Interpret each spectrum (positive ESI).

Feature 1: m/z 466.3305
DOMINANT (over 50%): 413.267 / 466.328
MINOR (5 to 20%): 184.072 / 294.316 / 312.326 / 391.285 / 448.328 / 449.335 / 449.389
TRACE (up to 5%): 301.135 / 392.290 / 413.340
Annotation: Tentative composition C23H49NO6P+. A better scan would help confirm this. Retention time: 2.9 min.

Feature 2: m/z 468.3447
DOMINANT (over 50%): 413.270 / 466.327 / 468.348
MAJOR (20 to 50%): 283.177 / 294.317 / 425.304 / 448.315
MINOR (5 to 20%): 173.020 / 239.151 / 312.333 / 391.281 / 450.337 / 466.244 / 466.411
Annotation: Composition C23H51NO6P+; not identified further. A better scan would help confirm this. Retention time: 2.9 min.

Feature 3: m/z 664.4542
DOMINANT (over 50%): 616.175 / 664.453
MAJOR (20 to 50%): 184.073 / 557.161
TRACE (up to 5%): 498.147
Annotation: Tentative composition C34H67NO9P+. A better scan would help confirm this. Much of the strong signal is not assigned to this ion. Retention time: 3.0 min.

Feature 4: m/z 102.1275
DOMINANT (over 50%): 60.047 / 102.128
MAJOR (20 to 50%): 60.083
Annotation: Tentative composition C6H16N+. Retention time: 3.0 min.

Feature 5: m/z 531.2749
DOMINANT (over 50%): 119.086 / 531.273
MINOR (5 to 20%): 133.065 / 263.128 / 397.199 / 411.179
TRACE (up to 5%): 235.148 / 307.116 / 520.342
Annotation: Tentative composition C33H39O6+. This ion alone may not settle the call. Retention time: 3.0 min.
Peak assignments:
- m/z 119.086 C9H11+
- m/z 133.065 C9H9O+
- m/z 263.128 C15H19O4+
- m/z 307.116 C16H19O6+
- m/z 397.199 C24H29O5+
- m/z 411.179 C24H27O6+
- m/z 531.273 C33H39O6+ (precursor)

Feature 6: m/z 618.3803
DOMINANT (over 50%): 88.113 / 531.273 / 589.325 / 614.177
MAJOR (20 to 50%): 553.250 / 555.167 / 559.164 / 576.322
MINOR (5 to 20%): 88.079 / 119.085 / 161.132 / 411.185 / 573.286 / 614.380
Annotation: Low-mass fragments fit 161.132 C12H17+, 119.085 C9H11+, 88.113 C5H14N+. Formula: undetermined. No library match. Retention time: 3.0 min.

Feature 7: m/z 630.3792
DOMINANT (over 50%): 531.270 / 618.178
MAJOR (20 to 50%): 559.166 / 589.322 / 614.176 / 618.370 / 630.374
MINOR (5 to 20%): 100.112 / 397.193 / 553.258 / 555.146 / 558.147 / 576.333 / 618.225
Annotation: Low-mass fragments fit 100.112 C6H14N+. Formula: undetermined. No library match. Retention time: 3.1 min.

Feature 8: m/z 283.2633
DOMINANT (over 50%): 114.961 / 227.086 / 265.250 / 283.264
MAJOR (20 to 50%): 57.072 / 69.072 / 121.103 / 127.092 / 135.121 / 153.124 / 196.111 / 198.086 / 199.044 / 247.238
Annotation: Composition C18H35O2+; not identified further. Much of the strong signal is not assigned to this ion. Retention time: 3.1 min.

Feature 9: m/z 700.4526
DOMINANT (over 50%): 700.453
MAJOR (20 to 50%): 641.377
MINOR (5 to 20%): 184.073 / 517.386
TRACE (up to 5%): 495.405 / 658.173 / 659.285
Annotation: Likely the lipid PC 27:1;O (C35H68NO9P, [M+Na]+). Retention time: 3.1 min.
Peak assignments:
- m/z 517.386 C30H54NaO5+
- m/z 641.377 C32H59NaO9P+
- m/z 700.453 C35H68NNaO9P+ (precursor)

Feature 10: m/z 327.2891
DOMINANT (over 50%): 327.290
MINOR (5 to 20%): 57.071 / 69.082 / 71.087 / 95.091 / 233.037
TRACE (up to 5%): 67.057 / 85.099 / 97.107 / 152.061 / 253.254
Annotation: Tentative composition C20H39O3+. Retention time: 3.2 min.

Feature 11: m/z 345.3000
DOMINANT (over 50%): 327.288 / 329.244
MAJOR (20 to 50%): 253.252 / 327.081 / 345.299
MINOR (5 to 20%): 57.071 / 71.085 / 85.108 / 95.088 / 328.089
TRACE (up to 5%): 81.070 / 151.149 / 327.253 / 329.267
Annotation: Tentative composition C20H41O4+. A better scan would help confirm this. Retention time: 3.2 min.

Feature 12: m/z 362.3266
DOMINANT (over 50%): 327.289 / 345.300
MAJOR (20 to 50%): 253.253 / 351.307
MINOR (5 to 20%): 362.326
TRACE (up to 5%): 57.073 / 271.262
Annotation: Likely the lipid MG 17:0 (C20H40O4, [M+NH4]+). Retention time: 3.2 min.
Peak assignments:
- m/z 253.253 C17H33O+
- m/z 271.262 C17H35O2+
- m/z 327.289 C20H39O3+
- m/z 345.300 C20H41O4+
- m/z 362.326 C20H44NO4+ (precursor)

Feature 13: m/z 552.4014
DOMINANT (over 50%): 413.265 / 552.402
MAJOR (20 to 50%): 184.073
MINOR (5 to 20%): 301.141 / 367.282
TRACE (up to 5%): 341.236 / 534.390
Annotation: Likely the lipid LPC 20:0 (C28H58NO7P, [M+H]+). Retention time: 3.2 min.
Peak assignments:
- m/z 301.141 C11H26O7P+
- m/z 413.265 C19H42O7P+
- m/z 534.390 C28H57NO6P+
- m/z 552.402 C28H59NO7P+ (precursor)

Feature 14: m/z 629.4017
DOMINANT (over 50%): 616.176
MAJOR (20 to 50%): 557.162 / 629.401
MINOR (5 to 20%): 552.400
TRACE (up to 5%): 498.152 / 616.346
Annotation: Tentative composition C35H58NaO8+. This ion alone may not settle the call. Much of the strong signal is not assigned to this ion. Retention time: 3.2 min.

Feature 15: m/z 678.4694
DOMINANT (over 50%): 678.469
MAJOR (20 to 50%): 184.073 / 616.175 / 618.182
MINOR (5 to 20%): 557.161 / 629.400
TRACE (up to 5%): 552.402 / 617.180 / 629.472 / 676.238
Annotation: Tentative composition C35H69NO9P+. A better scan would help confirm this. Retention time: 3.2 min.

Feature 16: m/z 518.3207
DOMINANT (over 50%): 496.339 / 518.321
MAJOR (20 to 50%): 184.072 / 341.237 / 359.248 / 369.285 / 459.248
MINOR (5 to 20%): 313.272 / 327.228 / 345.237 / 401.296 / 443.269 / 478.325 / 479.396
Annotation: Composition C24H50NNaO7P+; not identified further. Likely class: Glycerophospholipids. A better scan would help confirm this. Retention time: 3.2 min.
Peak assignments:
- m/z 327.228 C15H36O5P+
- m/z 459.248 C21H41NaO7P+
- m/z 518.321 C24H50NNaO7P+ (precursor)

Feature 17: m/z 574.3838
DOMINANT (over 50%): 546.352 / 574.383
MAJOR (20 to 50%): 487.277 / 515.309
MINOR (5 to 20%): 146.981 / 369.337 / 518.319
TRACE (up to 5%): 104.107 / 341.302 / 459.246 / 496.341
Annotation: Ion C28H58NNaO7P+, likely [M+Na]+ of C28H58NO7P; structure open. Retention time: 3.2 min.
Ranked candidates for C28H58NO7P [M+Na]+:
- CC(C)CCCCCCCCCCCCCC(C)CC(=O)OCC(O)COP(=O)([O-])OCC[N+](C)(C)C, p=0.07
- CCCCCCCCCCCCCCCCOC(C)(C)C(COP(=O)([O-])OCC[N+](C)(C)C)OC(C)=O, p=0.04
- CCCCCCCCCCCCCCCCCC(=O)OCC(COP(=O)([O-])OCC[N+](C)(C)C)OCC (in silico), p=0.04
- something else, p=0.85
Peak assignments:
- m/z 104.107 C5H14NO+
- m/z 369.337 C23H45O3+
- m/z 487.277 C23H45NaO7P+
- m/z 496.341 C24H51NO7P+
- m/z 515.309 C25H49NaO7P+
- m/z 546.352 C26H54NNaO7P+
- m/z 574.383 C28H58NNaO7P+ (precursor)

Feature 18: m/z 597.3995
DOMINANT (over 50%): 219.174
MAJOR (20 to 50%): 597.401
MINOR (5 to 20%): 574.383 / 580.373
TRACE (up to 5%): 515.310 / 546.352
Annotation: Tentative composition C34H53N4O5+. This ion alone may not settle the call. Retention time: 3.2 min.
Peak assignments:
- m/z 219.174 C15H23O+
- m/z 580.373 C34H50N3O5+
- m/z 597.401 C34H53N4O5+ (precursor)

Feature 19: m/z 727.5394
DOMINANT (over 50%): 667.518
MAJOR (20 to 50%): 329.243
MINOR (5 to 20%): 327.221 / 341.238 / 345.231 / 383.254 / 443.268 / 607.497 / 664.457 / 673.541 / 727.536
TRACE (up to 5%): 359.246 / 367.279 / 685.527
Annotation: Precursor loses C2H4O2 to 667.518. Tentative formulas, best first: C40H76N2O7P+, score 0.18. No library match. Retention time: 3.2 min.

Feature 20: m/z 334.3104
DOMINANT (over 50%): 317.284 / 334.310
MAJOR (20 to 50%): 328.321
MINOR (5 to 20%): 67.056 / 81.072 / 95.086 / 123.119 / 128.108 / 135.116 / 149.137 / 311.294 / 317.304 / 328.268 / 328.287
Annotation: Composition C22H40NO+; not identified further. A better scan would help confirm this. Retention time: 3.3 min.

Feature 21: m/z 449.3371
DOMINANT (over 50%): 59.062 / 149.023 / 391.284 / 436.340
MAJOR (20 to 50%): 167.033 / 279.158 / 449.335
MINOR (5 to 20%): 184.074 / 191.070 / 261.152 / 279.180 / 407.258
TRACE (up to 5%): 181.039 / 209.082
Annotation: Tentative composition C26H45N2O4+. This ion alone may not settle the call. Retention time: 3.3 min.
Peak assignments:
- m/z 149.023 C8H5O3+
- m/z 191.070 C11H11O3+
- m/z 279.158 C16H23O4+
- m/z 391.284 C24H39O4+
- m/z 449.335 C26H45N2O4+ (precursor)

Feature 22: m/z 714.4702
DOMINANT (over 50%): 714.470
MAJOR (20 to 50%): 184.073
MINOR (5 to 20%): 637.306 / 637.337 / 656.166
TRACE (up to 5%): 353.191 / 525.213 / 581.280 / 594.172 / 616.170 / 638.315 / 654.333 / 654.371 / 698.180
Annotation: Tentative composition C38H69NO9P+. Retention time: 3.4 min.

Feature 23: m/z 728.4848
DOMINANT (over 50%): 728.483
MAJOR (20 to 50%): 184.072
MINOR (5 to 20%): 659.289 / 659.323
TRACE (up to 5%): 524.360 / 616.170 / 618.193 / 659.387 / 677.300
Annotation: Tentative composition C39H71NO9P+. Retention time: 3.5 min.

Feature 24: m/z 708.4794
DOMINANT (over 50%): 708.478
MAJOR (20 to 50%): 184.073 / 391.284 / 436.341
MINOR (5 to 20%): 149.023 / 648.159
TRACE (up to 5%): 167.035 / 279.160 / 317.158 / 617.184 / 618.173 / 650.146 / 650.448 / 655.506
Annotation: A weak lead: PC 28:1;O2, C36H71NO10P, [M]+. A better scan would help confirm this. Retention time: 3.5 min.
Peak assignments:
- m/z 149.023 C8H5O3+
- m/z 279.160 C16H23O4+
- m/z 317.158 C15H25O7+
- m/z 436.341 C26H46NO4+
- m/z 708.478 C36H71NO10P+ (precursor)

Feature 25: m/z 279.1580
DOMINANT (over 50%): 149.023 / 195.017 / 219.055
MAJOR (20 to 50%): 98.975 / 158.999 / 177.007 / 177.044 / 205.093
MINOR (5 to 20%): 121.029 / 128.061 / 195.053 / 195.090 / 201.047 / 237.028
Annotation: Composition C16H23O4+; not identified further. May be an in-source fragment. Much of the strong signal is not assigned to this ion. Retention time: 3.5 min.

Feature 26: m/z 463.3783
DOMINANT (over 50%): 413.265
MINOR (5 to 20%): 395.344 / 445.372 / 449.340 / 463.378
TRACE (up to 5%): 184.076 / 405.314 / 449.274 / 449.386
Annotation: Tentative composition C29H51O4+. A better scan would help confirm this. Much of the strong signal is not assigned to this ion. Retention time: 3.6 min.

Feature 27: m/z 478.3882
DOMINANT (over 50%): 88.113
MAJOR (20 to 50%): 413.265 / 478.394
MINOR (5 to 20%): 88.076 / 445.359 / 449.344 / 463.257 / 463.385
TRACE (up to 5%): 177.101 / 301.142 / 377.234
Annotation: Composition C29H52NO4+; not identified further. A better scan would help confirm this. Retention time: 3.6 min.
Peak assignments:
- m/z 88.076 C4H10NO+
- m/z 88.113 C5H14N+
- m/z 478.394 C29H52NO4+ (precursor)

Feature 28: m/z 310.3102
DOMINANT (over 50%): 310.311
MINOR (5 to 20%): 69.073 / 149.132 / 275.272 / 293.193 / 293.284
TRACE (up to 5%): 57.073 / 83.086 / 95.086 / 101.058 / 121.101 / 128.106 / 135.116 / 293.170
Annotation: Composition C20H40NO+; not identified further. A better scan would help confirm this. Retention time: 3.6 min.

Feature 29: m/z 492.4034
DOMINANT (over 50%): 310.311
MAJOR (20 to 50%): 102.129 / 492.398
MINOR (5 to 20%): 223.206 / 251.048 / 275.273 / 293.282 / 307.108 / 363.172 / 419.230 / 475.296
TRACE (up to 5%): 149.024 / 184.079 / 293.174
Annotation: Tentative composition C30H54NO4+. A better scan would help confirm this. Retention time: 3.6 min.
Peak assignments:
- m/z 102.129 C6H16N+
- m/z 149.024 C8H5O3+
- m/z 223.206 C15H27O+
- m/z 275.273 C20H35+
- m/z 293.174 C17H25O4+
- m/z 310.311 C20H40NO+

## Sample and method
Organism: Mus musculus
Preparation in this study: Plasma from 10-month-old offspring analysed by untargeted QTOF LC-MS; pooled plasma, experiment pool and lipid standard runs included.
Treatment: maternal Western high-fat diet, no BPA
Material: plasma
Time: 10 months
Study: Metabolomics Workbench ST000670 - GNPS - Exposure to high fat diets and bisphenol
